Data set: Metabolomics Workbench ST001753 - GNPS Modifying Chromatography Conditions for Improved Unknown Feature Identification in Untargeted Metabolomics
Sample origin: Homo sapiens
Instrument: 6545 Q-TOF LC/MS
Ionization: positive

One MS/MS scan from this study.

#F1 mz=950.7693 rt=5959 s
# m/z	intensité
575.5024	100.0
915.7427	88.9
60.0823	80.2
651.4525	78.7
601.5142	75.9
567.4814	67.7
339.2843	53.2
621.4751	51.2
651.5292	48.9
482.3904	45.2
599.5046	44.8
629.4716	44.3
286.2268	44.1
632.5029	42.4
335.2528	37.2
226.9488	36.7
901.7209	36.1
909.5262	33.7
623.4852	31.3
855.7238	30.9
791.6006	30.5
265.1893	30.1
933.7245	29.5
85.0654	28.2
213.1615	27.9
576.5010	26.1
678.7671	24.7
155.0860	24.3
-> By mass alone: 155.0860 C12H11+, 85.0654 C5H9O+.
